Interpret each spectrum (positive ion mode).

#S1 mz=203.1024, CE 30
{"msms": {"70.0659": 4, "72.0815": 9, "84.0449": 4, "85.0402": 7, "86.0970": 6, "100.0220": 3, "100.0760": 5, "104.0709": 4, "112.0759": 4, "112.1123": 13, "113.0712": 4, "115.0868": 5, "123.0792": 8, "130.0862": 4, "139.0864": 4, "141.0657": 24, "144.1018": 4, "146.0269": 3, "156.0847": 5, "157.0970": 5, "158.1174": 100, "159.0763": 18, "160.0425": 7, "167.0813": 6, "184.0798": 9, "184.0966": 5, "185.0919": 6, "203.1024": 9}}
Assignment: Tentative composition C8H15N2O4+. Much of the strong signal is not assigned to this ion. Observed at 4.2 min.

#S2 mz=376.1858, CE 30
{"msms": {"70.0658": [100, "C4H8N+"], "72.0815": [9, "C4H10N+"], "84.0813": [6, "C5H10N+"], "86.0969": [24, "C5H12N+"], "101.0600": [11, "C5H9O2+"], "110.0714": [8, "C5H8N3+"], "116.0707": [29, "C5H10NO2+"], "126.0913": [10, "C7H12NO+"], "130.0864": 4, "132.1018": [19, "C6H14NO2+"], "136.0756": [19, "C8H10NO+"], "143.0814": [5, "C6H11N2O2+"], "144.1018": [91, "C7H14NO2+"], "145.1051": 4, "146.0269": 37, "170.0598": [10, "C11H8NO+"], "171.0762": [6, "C7H11N2O3+"], "174.0760": 4, "206.0298": 4, "217.0639": [10, "C16H9O+"], "227.0844": 17, "233.1281": [85, "C13H17N2O2+"], "234.1318": 15, "245.0944": [14, "C16H11N3+•"], "259.1104": 9, "261.1228": [12, "C14H17N2O3+"], "279.1334": [10, "C14H19N2O4+ loss of C5H7NO"], "315.1698": [6, "C18H23N2O3+ loss of CH3NO2"]}}
Assignment: Tentatively Pro-Tyr-Pro, O=C(NC(Cc1ccc(O)cc1)C(=O)N1CCCC1C(=O)O)C1CCCN1 or a related isomer (C19H25N3O5, [M+H]+). Confidence 0.52. Observed at 4.3 min.
Chance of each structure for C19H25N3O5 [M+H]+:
41% Pro-Tyr-Pro, O=C(NC(Cc1ccc(O)cc1)C(=O)N1CCCC1C(=O)O)C1CCCN1
59% not listed

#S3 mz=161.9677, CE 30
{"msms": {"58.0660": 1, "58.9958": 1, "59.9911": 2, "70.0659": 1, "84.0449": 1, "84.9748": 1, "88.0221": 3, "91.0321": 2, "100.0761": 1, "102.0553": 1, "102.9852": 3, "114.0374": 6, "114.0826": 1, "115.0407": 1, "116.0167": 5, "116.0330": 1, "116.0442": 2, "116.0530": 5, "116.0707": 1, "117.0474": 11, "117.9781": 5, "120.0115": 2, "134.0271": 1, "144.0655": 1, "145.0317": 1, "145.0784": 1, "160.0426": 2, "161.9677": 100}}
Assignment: Neutral losses: CO2 to 117.9781. No confident formula. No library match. Observed at 4.2 min.

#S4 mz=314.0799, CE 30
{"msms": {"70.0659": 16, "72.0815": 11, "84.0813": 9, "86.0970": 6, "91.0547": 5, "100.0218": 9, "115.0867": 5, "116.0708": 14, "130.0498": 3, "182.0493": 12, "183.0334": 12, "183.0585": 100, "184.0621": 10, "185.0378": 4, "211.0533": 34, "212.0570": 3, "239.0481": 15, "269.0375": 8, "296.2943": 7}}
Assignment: Neutral losses: C2H5NO2 to 239.0481. Ranked ion formulas (unconfirmed): C12H16N3O5S+ (84% of fragment height). The first would be C12H15N3O5S as [M+H]+. Assuming C12H16N3O5S+: peaks explained: 239.0481 C10H11N2O3S+, 211.0533 C9H11N2O2S+, 185.0378 C7H9N2O2S+, 183.0585 C8H11N2OS+, 183.0334 C5H11O5S+, 182.0493 C5H12NO4S+, 116.0708 C5H10NO2+, 115.0867 C5H11N2O+, 100.0218 C4H6NS+, 91.0547 C7H7+, 86.0970 C5H12N+, 84.0813 C5H10N+, 72.0815 C4H10N+, 70.0659 C4H8N+. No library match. Observed at 4.2 min.

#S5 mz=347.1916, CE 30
{"msms": {"60.0453": 4, "70.0659": [4, "C4H8N+"], "72.0815": [6, "C4H10N+"], "84.0813": [6, "C5H10N+"], "86.0969": [100, "C5H12N+"], "87.1003": 6, "116.0708": [12, "C5H10NO2+"], "129.1022": 4, "130.0499": [10, "C5H8NO3+"], "131.1179": [12, "C6H15N2O+"], "132.1019": [16, "C6H14NO2+"], "147.0763": [18, "C5H11N2O3+"], "173.1284": [6, "C8H17N2O2+"], "183.1125": [6, "C9H15N2O2+"], "187.1440": [7, "C9H19N2O2+"], "199.0710": 4, "201.1232": 4, "216.0976": [20, "C8H14N3O4+"], "217.0817": [21, "C8H13N2O5+"], "225.1593": [5, "C12H21N2O2+"], "227.0845": 7, "228.1339": 4, "231.1126": 3, "234.1081": [20, "C8H16N3O5+"]}}
Assignment: Tentatively Ile-Asn-Thr, CCC(C)C(N)C(=O)NC(CC(N)=O)C(=O)NC(C(=O)O)C(C)O or a related isomer (C14H26N4O6, [M+H]+). Confidence 0.52. Observed at 4.2 min.
Chance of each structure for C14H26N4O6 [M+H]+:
42% Ile-Asn-Thr, CCC(C)C(N)C(=O)NC(CC(N)=O)C(=O)NC(C(=O)O)C(C)O
7% Leu-Asn-Thr, CC(C)CC(N)C(=O)NC(CC(N)=O)C(=O)NC(C(=O)O)C(C)O
51% not listed

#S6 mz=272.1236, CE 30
{"msms": {"70.0658": [55, "C4H8N+"], "72.0815": [11, "C4H10N+"], "84.0813": [6, "C5H10N+"], "86.0969": [6, "C5H12N+"], "110.0715": [12, "C5H8N3+"], "110.9393": 18, "112.0759": [11, "C6H10NO+"], "116.0707": [6, "C5H10NO2+"], "122.0713": [17, "C6H8N3+"], "127.0866": [52, "C6H11N2O+"], "136.0617": [84, "C4H10NO4+"], "137.0650": 17, "140.0705": [6, "C7H10NO2+"], "143.1177": [5, "C7H15N2O+"], "146.0269": 12, "154.0884": 17, "155.0813": [47, "C7H11N2O2+"], "156.0589": 5, "169.1333": [15, "C9H17N2O+"], "173.0918": [7, "C7H13N2O3+ loss of C4H5NO2"], "182.0833": 9, "188.0703": 6, "195.0763": [16, "C9H11N2O3+ loss of C2H7NO2"], "197.0918": [100, "C9H13N2O3+ loss of C2H5NO2"], "198.0954": 10, "215.1388": 9, "227.0480": 8, "254.0587": 9}}
Assignment: Likely formula C11H17N3O5 ([M+H]+, ion C11H18N3O5+). Confidence 0.77. The spectrum may be mixed. Observed at 4.3 min.

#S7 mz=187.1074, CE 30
{"msms": {"70.0659": [56, "C4H8N+"], "72.0815": [31, "C4H10N+"], "82.0657": [8, "C5H8N+"], "84.0813": [6, "C5H10N+"], "86.0970": [6, "C5H12N+"], "100.0219": 9, "100.0760": [6, "C5H10NO+ loss of C3H5NO2"], "112.0759": [9, "C6H10NO+ loss of C2H5NO2"], "115.0868": [40, "C5H11N2O+ loss of C3H4O2"], "124.0758": [6, "C7H10NO+ loss of CH5NO2"], "126.0914": [10, "C7H12NO+ loss of CH3NO2"], "127.0867": [6, "C6H11N2O+ loss of C2H4O2"], "128.0706": [100, "C6H10NO2+ loss of C2H5NO"], "129.0739": 7, "130.0863": [29, "C6H12NO2+ loss of C2H3NO"], "131.1179": [6, "C6H15N2O+ loss of C2O2"], "139.0864": [7, "C7H11N2O+ loss of CH4O2"], "139.1229": 21, "140.0705": [8, "C7H10NO2+ loss of CH5NO"], "141.1021": [19, "C7H13N2O+ loss of CH2O2"], "142.0861": [19, "C7H12NO2+ loss of CH3NO"], "157.0970": [12, "C7H13N2O2+ loss of CH2O"], "169.0608": 6, "169.0969": [12, "C8H13N2O2+ loss of H2O"], "170.0809": [8, "C8H12NO3+ loss of NH3"], "185.0919": 26, "185.1283": 79, "187.1075": [43, "precursor"]}}
Assignment: Likely formula C8H14N2O3 ([M+H]+, ion C8H15N2O3+). Class: Carboxylic acids and derivatives. Confidence 0.85. Observed at 4.2 min.

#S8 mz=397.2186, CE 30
{"msms": {"86.0970": [10, "C5H12N+"], "110.0715": [63, "C5H8N3+"], "111.0748": 3, "138.0661": [12, "C6H8N3O+"], "147.0763": [21, "C5H11N2O3+"], "178.1337": [10, "C10H16N3+"], "206.1285": 4, "223.1551": 100, "224.1589": 12, "251.1499": [34, "C12H19N4O2+"], "252.1535": 5, "260.1601": [14, "C11H22N3O4+"], "361.1977": 3, "397.2189": [6, "precursor"]}}
Assignment: Tentatively CC(C)CC(NC(=O)C(N)Cc1cnc[nH]1)C(=O)NC(CCC(N)=O)C(=O)O or a related isomer (C17H28N6O5, [M+H]+). Class: Polypeptides. Confidence 0.52. Observed at 4.2 min.
Chance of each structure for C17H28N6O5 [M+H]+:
10% CC(C)CC(NC(=O)C(N)Cc1cnc[nH]1)C(=O)NC(CCC(N)=O)C(=O)O
4% CCC(C)C(NC(=O)C(N)Cc1cnc[nH]1)C(=O)NC(CCC(N)=O)C(=O)O
86% not listed

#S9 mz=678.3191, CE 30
{"msms": {"70.0658": [14, "C4H8N+"], "86.0969": [5, "C5H12N+"], "110.0714": [4, "C5H8N3+"], "132.1018": 4, "147.0762": [20, "C5H11N2O3+"], "227.1022": [6, "C10H15N2O4+"], "235.0822": 36, "236.0862": 4, "244.1288": [100, "C10H18N3O4+"], "245.1326": 11, "294.1192": 4, "304.1034": 62, "305.1069": 8, "322.1140": 77, "323.1175": 10, "357.2127": 4, "389.1924": 26, "390.1960": 5, "407.2029": 32, "408.2067": 6, "417.1873": 43, "418.1908": 11, "435.1979": 23, "436.2015": 5}}
Assignment: Tentative composition C29H44N9O10+. Confidence 0.61. Observed at 4.3 min.

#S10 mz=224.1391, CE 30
{"msms": {"70.0659": [10, "C4H8N+"], "84.0450": [10, "C4H6NO+"], "86.0970": [23, "C5H12N+"], "90.0554": [35, "C3H8NO2+"], "92.0621": [77, "C7H8+•"], "93.0655": 11, "95.0608": [11, "C5H7N2+"], "118.0412": [10, "C8H6O+•"], "124.0394": [22, "C6H6NO2+"], "134.0963": [11, "C9H12N+ loss of C2H6N2O2"], "136.0757": [36, "C8H10NO+ loss of C3H8N2O"], "151.1228": [23, "C9H15N2+ loss of C2H3NO2"], "161.1072": [16, "C10H13N2+ loss of CH5NO2"], "165.0545": 25, "178.0862": [11, "C10H12NO2+ loss of CH6N2"], "178.1337": [33, "C10H16N3+ loss of CH2O2"], "180.1130": [17, "C9H14N3O+ loss of C2H4O"], "182.0813": 10, "189.0593": 13, "197.1283": [13, "C10H17N2O2+ loss of HCN"], "204.1138": 14, "205.1172": 15, "206.0664": 18, "207.0691": 32, "207.1128": [10, "C11H15N2O2+ loss of NH3"], "209.0917": 10, "222.1239": 13, "224.1391": [100, "precursor"]}}
Assignment: Tentative composition C11H18N3O2+. Confidence 0.62. The spectrum may be mixed. Observed at 4.2 min.

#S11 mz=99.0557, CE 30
{"msms": {"56.0504": [9, "C3H6N+ loss of HNCO"], "81.0453": [100, "C4H5N2+ loss of H2O"], "82.0486": 5, "99.0557": [9, "precursor"]}}
Assignment: [M+H]+ of C4H6N2O; best candidate, uncertain: 1H-imidazol-5-ylmethanol, OCc1cnc[nH]1. Confidence 0.57. Observed at 4.2 min.
Chance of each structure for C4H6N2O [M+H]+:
57% 1H-imidazol-5-ylmethanol, OCc1cnc[nH]1
12% 1,2-dihydropyrazin-2-ol, OC1C=NC=CN1
4% 4H-pyrazol-3-ylmethanol, OCC1=NN=CC1
27% not listed

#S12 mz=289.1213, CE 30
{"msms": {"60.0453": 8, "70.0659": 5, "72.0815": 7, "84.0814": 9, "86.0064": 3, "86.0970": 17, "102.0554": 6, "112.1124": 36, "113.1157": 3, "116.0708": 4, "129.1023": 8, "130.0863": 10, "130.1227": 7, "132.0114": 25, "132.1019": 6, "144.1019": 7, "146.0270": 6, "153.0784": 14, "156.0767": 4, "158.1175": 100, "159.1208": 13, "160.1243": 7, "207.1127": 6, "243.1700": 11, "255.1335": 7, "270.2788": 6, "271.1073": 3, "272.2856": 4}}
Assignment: Ranked ion formulas (unconfirmed): C12H21N2O4S+ (88% of fragment height). The first would be C12H20N2O4S as [M+H]+. Assuming C12H21N2O4S+: main product ions: 255.1335 C12H19N2O4+, 207.1127 C11H15N2O2+, 158.1175 C8H16NO2+, 146.0270 C5H8NO2S+, 144.1019 C7H14NO2+, 132.1019 C6H14NO2+, 132.0114 C4H6NO2S+, 130.1227 C7H16NO+, 130.0863 C6H12NO2+, 129.1023 C6H13N2O+, 112.1124 C7H14N+, 102.0554 C4H8NO2+, 86.0970 C5H12N+, 84.0814 C5H10N+, 72.0815 C4H10N+, 70.0659 C4H8N+, 60.0453 C2H6NO+. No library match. Observed at 4.2 min.

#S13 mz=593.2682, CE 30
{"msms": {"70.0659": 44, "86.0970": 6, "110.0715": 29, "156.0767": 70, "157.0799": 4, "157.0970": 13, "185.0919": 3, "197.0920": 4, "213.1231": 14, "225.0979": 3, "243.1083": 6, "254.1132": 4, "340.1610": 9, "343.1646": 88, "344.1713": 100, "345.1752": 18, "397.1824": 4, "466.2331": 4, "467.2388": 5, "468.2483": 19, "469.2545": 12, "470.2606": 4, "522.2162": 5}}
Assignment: Fragments with one fitting formula: 156.0767 C6H10N3O2+, 86.0970 C5H12N+, 70.0659 C4H8N+. Ranked ion formulas (unconfirmed): C24H41N4O13+ (97% of fragment height). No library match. Observed at 4.3 min.

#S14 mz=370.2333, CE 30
{"msms": {"70.0659": [16, "C4H8N+"], "72.0815": [21, "C4H10N+"], "84.0813": [18, "C5H10N+"], "86.0970": [77, "C5H12N+"], "89.1078": [5, "C4H13N2+"], "91.0579": 4, "110.0716": [6, "C5H8N3+"], "116.0708": [14, "C5H10NO2+"], "118.0864": 4, "122.0715": [5, "C6H8N3+"], "126.0550": 4, "129.1023": 4, "130.0863": [4, "C6H12NO2+"], "132.1019": [100, "C6H14NO2+"], "133.1053": 6, "136.0617": 6, "156.0761": [6, "C6H10N3O2+"], "167.0816": [7, "C8H11N2O2+"], "169.0971": 4, "170.0916": 4, "171.1126": [4, "C8H15N2O2+"], "193.1333": [4, "C11H17N2O+"], "197.1646": [4, "C11H21N2O+"], "211.1073": 4, "239.1389": [15, "C12H19N2O3+"], "326.0415": 10, "336.3255": 4, "355.1494": 3}}
Assignment: Tentative composition C18H32N3O5+. Confidence 0.74. Observed at 4.3 min.

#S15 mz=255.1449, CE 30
{"msms": {"70.0659": [24, "C4H8N+"], "72.0815": [9, "C4H10N+"], "84.0450": [6, "C4H6NO+"], "110.0715": [30, "C5H8N3+"], "125.0711": [7, "C6H9N2O+"], "126.0220": 8, "127.0390": [69, "C6H7O3+"], "130.0499": [20, "C5H8NO3+"], "133.0317": 6, "136.0756": [15, "C8H10NO+"], "156.0767": [12, "C6H10N3O2+ loss of C5H9NO"], "180.0654": [17, "C9H10NO3+ loss of C2H9N3"], "193.0970": [32, "C10H13N2O2+ loss of CH6N2O"], "194.0812": [7, "C10H12NO3+ loss of CH7N3"], "194.1004": 8, "195.1127": [20, "C10H15N2O2+ loss of CH4N2O"], "197.0917": [9, "C9H13N2O3+ loss of C2H6N2"], "207.1128": 6, "208.0967": 8, "209.1283": 6, "222.0758": 17, "236.1027": 45, "237.1069": 11, "238.1183": [100, "C11H16N3O3+ loss of NH3"], "239.1219": 11, "239.1386": 7, "253.1001": 30, "255.1451": [7, "precursor"]}}
Assignment: Likely formula C11H18N4O3 ([M+H]+, ion C11H19N4O3+). Confidence 0.78. Observed at 4.2 min.

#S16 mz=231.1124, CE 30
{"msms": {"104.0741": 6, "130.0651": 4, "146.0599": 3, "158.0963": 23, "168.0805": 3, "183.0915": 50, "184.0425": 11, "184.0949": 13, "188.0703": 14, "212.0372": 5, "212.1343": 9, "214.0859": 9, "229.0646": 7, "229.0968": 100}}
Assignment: Composition C13H15N2O2+; not identified further. Observed at 4.3 min.

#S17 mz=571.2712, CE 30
{"msms": {"70.0659": [34, "C4H8N+"], "72.0815": [59, "C4H10N+"], "74.0607": [5, "C3H8NO+"], "187.1075": [100, "C8H15N2O3+"], "188.1110": 8, "240.0974": 3, "258.1080": [7, "C10H16N3O5+"], "268.0923": [32, "C11H14N3O5+"], "269.0958": 4, "286.1028": [17, "C11H16N3O6+"], "339.1656": 6, "367.1605": 4}}
Assignment: Tentative composition C24H39N6O10+. Confidence 0.64. Observed at 4.3 min.

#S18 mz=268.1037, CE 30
{"msms": {"86.0969": 3, "110.0715": [20, "C5H8N3+"], "136.0617": [100, "C5H6N5+ protonated adenine"], "137.0650": 10, "156.0767": [27, "C6H10N3O2+"], "195.0763": 4, "220.0536": 6, "223.1549": 4, "251.1499": 5, "268.1033": [7, "precursor"]}}
Assignment: Likely Adenosine, Nc1ncnc2c1ncn2C1OC(CO)C(O)C1O (C10H13N5O4, [M+H]+). This scan alone may not settle the call. Confidence 0.74. Observed at 4.2 min.
Chance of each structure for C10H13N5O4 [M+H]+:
74% Adenosine, Nc1ncnc2c1ncn2C1OC(CO)C(O)C1O
26% not listed

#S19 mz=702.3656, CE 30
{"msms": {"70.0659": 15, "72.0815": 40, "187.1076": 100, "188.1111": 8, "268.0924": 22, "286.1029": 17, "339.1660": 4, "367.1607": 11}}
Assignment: Fragments with one fitting formula: 72.0815 C4H10N+, 70.0659 C4H8N+. No confident formula. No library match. Observed at 4.2 min.

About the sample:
Species: Mus musculus gut microbiota
MS platform: Thermo Q Exactive Orbitrap
Study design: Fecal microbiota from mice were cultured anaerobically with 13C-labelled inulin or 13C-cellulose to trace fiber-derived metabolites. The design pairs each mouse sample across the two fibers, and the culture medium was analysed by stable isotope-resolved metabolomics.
Method: HILIC positive mode
Time: 24 h
Dose: 4 g/L
Treatment: 13C-cellulose
Material: culture medium of fecal microbiota
Study: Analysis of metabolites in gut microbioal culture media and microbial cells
